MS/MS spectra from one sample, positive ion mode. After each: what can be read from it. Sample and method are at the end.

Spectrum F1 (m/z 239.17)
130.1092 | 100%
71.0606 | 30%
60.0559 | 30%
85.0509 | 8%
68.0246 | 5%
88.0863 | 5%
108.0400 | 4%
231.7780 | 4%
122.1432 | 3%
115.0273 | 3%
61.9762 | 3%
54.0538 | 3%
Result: Unassigned. Observed at 743 s.

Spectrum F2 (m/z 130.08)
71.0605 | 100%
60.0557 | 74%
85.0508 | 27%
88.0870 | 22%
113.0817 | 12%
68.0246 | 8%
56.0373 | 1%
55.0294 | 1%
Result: Unassigned. Observed at 745 s.

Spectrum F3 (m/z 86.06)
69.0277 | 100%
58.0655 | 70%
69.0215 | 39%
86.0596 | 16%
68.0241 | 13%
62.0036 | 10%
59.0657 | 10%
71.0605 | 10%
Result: Low-mass fragments fit 58.0655 C3H8N+. Observed at 747 s.

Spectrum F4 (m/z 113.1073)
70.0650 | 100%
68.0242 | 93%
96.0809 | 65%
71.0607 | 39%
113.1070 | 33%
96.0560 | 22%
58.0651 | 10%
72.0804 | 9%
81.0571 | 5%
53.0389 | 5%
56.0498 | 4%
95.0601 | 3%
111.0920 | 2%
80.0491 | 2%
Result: Low-mass fragments fit 96.0809 C6H10N+, 72.0804 C4H10N+, 71.0607 C3H7N2+, 70.0650 C4H8N+, 58.0651 C3H8N+. Commonly read as 70.0650 (proline immonium), though other structures fit. Observed at 757 s.

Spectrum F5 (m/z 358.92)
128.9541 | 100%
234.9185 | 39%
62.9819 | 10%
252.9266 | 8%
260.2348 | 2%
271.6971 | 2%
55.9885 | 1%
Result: Likely inorganic or metal-containing ion. Observed at 785 s.

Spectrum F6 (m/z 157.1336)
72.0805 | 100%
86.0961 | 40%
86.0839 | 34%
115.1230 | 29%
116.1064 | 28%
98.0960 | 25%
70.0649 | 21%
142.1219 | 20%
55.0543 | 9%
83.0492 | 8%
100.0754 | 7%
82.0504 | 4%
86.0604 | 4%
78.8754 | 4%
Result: Low-mass fragments fit 115.1230 C6H15N2+, 100.0754 C5H10NO+, 98.0960 C6H12N+, 86.0961 C5H12N+, 83.0492 C5H7O+, 72.0805 C4H10N+, 70.0649 C4H8N+, 55.0543 C4H7+. Commonly read as 86.0961 (leucine or isoleucine immonium), 70.0649 (proline immonium), though other structures fit. Observed at 921 s.

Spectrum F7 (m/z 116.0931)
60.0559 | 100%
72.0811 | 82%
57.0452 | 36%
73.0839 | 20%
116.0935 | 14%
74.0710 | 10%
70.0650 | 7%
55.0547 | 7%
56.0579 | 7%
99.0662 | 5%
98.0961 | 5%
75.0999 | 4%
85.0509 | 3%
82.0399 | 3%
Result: Low-mass fragments fit 74.0710 C2H8N3+, 72.0811 C4H10N+, 70.0650 C4H8N+, 57.0452 C2H5N2+, 55.0547 C4H7+. Observed at 1023 s.

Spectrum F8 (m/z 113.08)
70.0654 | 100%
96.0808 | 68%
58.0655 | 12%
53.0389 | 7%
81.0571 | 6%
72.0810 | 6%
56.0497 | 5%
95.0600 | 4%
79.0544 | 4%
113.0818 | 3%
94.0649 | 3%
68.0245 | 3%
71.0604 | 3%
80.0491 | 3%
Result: No annotation. Observed at 1040 s.

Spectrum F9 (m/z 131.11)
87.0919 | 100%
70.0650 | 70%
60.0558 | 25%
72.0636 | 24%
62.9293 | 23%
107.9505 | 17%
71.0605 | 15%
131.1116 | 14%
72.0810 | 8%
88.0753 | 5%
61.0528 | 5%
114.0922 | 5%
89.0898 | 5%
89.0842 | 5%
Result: Unassigned. Observed at 1066 s.

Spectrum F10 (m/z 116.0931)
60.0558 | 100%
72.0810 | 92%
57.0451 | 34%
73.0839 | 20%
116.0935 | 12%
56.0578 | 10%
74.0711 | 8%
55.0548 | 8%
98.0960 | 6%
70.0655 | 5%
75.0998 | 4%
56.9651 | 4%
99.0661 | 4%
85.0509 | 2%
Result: Low-mass fragments fit 74.0711 C2H8N3+, 72.0810 C4H10N+, 57.0451 C2H5N2+, 55.0548 C4H7+. Observed at 1116 s.

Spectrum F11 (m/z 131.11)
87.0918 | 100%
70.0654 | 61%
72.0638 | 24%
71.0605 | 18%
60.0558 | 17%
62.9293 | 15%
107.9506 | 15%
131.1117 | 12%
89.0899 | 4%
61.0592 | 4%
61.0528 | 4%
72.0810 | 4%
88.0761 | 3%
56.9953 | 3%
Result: No confident match or formula. Observed at 1144 s.

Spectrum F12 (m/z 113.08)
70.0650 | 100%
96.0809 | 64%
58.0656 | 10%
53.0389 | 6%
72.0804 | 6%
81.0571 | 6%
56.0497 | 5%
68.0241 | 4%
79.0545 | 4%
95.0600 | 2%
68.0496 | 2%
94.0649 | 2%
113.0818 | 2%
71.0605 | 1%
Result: Not annotated. Observed at 1146 s.

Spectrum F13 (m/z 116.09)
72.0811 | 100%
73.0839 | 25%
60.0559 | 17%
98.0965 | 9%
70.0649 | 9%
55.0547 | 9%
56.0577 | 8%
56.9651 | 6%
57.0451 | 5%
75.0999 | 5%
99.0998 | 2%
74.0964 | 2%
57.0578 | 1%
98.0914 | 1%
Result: No confident match or formula. Observed at 1178 s.

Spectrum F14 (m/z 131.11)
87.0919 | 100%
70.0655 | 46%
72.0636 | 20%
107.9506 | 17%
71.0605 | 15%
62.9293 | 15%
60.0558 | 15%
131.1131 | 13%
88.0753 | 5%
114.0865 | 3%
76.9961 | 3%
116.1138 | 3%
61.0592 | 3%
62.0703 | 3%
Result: Unknown. Observed at 1209 s.

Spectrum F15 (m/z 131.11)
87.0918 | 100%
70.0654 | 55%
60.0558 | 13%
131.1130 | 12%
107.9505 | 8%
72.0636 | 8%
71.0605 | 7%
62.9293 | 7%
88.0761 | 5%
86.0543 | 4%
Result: Unknown. Observed at 1237 s.

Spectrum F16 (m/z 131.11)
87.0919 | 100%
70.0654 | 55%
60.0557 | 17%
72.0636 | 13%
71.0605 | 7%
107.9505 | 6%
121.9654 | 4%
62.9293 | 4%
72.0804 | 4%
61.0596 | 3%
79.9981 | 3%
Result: Not annotated. Observed at 1293 s.

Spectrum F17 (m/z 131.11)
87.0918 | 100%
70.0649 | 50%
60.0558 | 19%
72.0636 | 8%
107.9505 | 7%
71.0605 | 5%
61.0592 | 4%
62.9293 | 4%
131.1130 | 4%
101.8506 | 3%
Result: Unassigned. Observed at 1333 s.

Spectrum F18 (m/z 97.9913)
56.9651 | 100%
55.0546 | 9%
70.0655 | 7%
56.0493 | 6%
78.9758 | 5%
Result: Likely inorganic or metal-containing ion. Observed at 1337 s.

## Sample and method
Source: Homo sapiens
Acquired on: Q Exactive
Run details: method: pHILIC, Q Exactive, positive mode MS/MS; smoking: NonSmoker; extract: chloroform/methanol/water (1:3:1); material: urine; clinical group: resistant hypertension patients
Study: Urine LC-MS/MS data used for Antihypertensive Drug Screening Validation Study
